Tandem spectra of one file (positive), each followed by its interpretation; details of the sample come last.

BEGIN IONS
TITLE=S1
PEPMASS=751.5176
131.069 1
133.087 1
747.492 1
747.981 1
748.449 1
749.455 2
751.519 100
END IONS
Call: Best ion formula, uncertain: C37H76NaO13+. Another ion of the same compound would help confirm this. Elutes at 6.6 min.

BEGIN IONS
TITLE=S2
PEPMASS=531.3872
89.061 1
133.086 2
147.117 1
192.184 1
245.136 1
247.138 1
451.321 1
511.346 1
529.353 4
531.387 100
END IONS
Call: Best ion formula, uncertain: C27H56NaO8+. A better scan would help confirm this. Elutes at 6.7 min.

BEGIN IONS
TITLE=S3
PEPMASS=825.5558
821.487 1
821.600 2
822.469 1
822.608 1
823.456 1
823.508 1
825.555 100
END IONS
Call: Best ion formula, uncertain: C40H82NaO15+. Another ion of the same compound would help confirm this. Elutes at 6.3 min.

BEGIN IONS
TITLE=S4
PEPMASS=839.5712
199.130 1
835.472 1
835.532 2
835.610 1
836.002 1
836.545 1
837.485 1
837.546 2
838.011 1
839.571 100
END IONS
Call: Best ion formula, uncertain: C41H84NaO15+. Another ion of the same compound would help confirm this. Elutes at 6.5 min.

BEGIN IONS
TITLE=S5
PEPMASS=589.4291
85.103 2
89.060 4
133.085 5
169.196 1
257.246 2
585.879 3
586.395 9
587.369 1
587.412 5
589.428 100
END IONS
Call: Best ion formula, uncertain: C30H62NaO9+. A better scan would help confirm this. Elutes at 6.6 min.

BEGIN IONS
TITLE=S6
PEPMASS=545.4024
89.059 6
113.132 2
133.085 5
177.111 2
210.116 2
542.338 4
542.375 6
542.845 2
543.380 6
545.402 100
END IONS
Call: Best ion formula, uncertain: C30H57O8+. A better scan would help confirm this. Elutes at 6.6 min.

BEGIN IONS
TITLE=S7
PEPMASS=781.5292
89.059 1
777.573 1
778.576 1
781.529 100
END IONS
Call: Best ion formula, uncertain: C38H78NaO14+. Another ion of the same compound would help confirm this. Elutes at 6.4 min.

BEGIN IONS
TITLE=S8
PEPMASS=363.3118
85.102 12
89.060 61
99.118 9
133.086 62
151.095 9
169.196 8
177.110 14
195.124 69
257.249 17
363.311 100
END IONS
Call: The ion is C20H43O5+. A better scan would help confirm this. Elutes at 6.5 min.
Peak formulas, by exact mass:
- 363.311 precursor
- 85.102 C6H13+

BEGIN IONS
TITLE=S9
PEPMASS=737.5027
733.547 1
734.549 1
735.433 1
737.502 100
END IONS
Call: Best ion formula, uncertain: C36H74NaO13+. A better scan would help confirm this. Elutes at 6.4 min.

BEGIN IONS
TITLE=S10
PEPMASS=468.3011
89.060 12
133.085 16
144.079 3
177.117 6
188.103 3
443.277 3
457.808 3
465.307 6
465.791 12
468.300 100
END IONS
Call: Small ions: 89.060 C4H9O2+. Formula: undetermined. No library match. Elutes at 6.3 min.

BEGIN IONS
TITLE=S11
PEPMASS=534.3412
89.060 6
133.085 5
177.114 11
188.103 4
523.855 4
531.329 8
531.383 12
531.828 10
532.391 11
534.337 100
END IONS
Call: Small ions: 89.060 C4H9O2+. Formula: undetermined. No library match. Elutes at 6.3 min.

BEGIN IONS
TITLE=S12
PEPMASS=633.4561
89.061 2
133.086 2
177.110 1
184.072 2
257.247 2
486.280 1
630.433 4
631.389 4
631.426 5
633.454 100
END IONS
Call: Small ions: 133.086 C6H13O3+. Formula: undetermined. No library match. Elutes at 6.6 min.

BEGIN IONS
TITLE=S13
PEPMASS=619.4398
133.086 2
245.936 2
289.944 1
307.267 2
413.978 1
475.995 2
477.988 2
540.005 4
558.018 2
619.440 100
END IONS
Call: The ion is C31H64NaO10+. Another ion of the same compound would help confirm this. Elutes at 6.6 min.

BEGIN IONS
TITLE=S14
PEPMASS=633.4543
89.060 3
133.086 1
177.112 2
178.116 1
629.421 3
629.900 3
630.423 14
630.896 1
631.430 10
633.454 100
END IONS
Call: Small ions: 133.086 C6H13O3+, 89.060 C4H9O2+. Formula: undetermined. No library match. Elutes at 6.6 min.

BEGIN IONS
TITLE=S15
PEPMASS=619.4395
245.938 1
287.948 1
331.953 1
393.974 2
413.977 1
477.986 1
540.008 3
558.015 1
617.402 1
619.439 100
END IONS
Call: The ion is C31H64NaO10+. Another ion of the same compound would help confirm this. Elutes at 6.7 min.

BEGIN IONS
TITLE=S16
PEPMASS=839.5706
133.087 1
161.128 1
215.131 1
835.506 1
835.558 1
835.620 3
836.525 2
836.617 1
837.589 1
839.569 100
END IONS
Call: Best ion formula, uncertain: C41H84NaO15+. Another ion of the same compound would help confirm this. Elutes at 6.6 min.

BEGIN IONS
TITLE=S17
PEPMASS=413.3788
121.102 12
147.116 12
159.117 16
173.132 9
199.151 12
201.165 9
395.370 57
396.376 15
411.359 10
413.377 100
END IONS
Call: Best ion formula, uncertain: C29H49O+. Elutes at 6.7 min.

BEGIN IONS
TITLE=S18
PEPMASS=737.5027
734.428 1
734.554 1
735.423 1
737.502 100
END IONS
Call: Best ion formula, uncertain: C36H74NaO13+. A better scan would help confirm this. Elutes at 6.4 min.

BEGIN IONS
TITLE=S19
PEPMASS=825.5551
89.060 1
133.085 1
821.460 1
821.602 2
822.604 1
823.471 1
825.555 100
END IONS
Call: Best ion formula, uncertain: C40H82NaO15+. Another ion of the same compound would help confirm this. Elutes at 6.4 min.

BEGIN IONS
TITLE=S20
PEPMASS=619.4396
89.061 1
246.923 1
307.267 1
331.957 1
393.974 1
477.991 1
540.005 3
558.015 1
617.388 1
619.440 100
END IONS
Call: The ion is C31H64NaO10+. Another ion of the same compound would help confirm this. Elutes at 6.6 min.

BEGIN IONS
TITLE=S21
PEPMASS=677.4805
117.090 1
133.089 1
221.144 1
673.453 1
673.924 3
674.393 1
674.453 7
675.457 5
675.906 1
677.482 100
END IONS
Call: Best ion formula, uncertain: C34H70NaO11+. Another ion of the same compound would help confirm this. Elutes at 6.6 min.

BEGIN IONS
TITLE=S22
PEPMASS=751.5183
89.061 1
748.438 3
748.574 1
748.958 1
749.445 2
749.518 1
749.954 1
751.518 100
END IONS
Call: The ion is C37H76NaO13+. Another ion of the same compound would help confirm this. Elutes at 6.6 min.

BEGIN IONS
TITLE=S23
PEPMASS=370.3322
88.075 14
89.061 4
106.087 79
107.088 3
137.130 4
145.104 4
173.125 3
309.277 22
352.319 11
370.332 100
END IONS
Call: The ion is C22H44NO3+. A better scan would help confirm this. Elutes at 6.7 min.
Peak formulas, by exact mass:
- 370.332 precursor
- 352.319 C22H42NO2+ (loss of H2O)
- 309.277 C20H37O2+ (loss of C2H7NO)
- 106.087 C4H12NO2+
- 88.075 C4H10NO+

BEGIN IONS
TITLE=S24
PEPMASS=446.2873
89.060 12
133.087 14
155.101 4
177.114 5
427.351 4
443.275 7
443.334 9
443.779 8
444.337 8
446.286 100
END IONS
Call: Small ions: 89.060 C4H9O2+. Formula: undetermined. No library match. Elutes at 6.3 min.

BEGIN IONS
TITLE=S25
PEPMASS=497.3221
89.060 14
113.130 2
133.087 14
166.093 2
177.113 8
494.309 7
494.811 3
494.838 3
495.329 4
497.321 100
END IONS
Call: Small ions: 89.060 C4H9O2+. Formula: undetermined. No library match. Elutes at 6.5 min.

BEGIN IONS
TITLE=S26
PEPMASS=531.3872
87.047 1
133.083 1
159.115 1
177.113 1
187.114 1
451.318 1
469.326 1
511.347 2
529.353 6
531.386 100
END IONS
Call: Best ion formula, uncertain: C27H56NaO8+. A better scan would help confirm this. Elutes at 6.7 min.

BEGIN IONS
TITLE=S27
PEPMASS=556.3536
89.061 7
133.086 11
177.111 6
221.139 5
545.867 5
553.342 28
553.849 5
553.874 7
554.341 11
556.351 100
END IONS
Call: Small ions: 133.086 C6H13O3+. Formula: undetermined. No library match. Elutes at 6.3 min.

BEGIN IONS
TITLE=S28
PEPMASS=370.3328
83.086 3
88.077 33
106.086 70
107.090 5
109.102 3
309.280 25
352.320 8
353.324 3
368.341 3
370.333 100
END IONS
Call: The ion is C22H44NO3+. A better scan would help confirm this. Elutes at 6.6 min.
Peak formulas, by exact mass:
- 370.333 precursor
- 352.320 C22H42NO2+ (loss of H2O)
- 309.280 C20H37O2+ (loss of C2H7NO)
- 109.102 C8H13+
- 106.086 C4H12NO2+
- 83.086 C6H11+

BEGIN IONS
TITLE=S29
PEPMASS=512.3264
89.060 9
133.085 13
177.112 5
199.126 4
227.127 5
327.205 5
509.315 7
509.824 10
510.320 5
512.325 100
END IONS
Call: Small ions: 89.060 C4H9O2+. Formula: undetermined. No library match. Elutes at 6.3 min.

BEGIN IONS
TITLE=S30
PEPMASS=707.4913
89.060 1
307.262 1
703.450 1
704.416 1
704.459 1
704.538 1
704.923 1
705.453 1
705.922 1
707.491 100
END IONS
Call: Best ion formula, uncertain: C35H72NaO12+. Another ion of the same compound would help confirm this. Elutes at 6.6 min.

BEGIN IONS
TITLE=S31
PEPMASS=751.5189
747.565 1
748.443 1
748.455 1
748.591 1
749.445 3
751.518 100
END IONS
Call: Best ion formula, uncertain: C37H76NaO13+. Another ion of the same compound would help confirm this. Elutes at 6.6 min.

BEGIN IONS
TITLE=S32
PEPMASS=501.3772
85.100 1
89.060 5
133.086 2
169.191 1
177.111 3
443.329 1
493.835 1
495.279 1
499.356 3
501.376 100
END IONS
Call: Best ion formula, uncertain: C26H54NaO7+. A better scan would help confirm this. Elutes at 6.7 min.

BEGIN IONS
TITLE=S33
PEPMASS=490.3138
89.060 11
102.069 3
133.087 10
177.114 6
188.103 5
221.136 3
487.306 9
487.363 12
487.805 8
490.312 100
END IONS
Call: Small ions: 89.060 C4H9O2+. Formula: undetermined. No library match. Elutes at 6.3 min.

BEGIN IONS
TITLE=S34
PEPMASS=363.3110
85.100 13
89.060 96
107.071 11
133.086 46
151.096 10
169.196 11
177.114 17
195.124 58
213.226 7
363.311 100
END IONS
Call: [M+H]+ of C20H42O5; a weak lead is 3,6,9,12-Tetraoxatetracosan-1-ol, CCCCCCCCCCCCOCCOCCOCCOCCO or something close to it. A better scan would help confirm this. Elutes at 6.5 min.
Peak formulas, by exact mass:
- 363.311 precursor
- 151.096 C6H15O4+
- 107.071 C4H11O3+
- 85.100 C6H13+
Candidates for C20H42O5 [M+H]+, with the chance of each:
- 0.34 3,6,9,12-Tetraoxatetracosan-1-ol, CCCCCCCCCCCCOCCOCCOCCOCCO
- 0.03 2-[2-[2-[2-(2-methylundecoxy)ethoxy]ethoxy]ethoxy]ethanol, CCCCCCCCCC(C)COCCOCCOCCOCCO
- 0.63 something else
